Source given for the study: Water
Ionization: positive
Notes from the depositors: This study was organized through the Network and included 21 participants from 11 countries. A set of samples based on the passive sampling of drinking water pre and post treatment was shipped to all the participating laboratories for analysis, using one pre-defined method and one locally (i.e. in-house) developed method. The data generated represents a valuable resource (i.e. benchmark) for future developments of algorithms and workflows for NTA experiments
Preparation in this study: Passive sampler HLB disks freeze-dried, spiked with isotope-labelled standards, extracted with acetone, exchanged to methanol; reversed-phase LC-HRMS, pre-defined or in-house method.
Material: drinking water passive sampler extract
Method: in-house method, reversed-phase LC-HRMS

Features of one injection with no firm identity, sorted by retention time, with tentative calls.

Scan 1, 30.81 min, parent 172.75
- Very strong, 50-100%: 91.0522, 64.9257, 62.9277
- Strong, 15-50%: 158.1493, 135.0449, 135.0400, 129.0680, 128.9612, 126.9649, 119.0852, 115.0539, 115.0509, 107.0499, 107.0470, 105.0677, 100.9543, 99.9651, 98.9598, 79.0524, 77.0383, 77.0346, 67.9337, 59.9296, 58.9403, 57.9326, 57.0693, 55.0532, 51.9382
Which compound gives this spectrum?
No annotation.

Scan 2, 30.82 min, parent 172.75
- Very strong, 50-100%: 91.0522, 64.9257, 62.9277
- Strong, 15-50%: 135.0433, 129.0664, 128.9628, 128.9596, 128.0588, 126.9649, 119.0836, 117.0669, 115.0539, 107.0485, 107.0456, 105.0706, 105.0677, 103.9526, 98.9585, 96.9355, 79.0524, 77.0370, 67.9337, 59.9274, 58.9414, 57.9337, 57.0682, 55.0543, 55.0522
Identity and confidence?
No annotation.

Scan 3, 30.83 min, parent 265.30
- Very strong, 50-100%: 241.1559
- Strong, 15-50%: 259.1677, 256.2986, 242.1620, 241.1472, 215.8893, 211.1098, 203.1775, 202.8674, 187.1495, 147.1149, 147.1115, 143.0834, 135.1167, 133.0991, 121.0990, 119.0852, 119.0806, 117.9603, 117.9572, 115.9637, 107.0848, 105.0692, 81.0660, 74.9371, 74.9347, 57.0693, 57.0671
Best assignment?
No annotation.
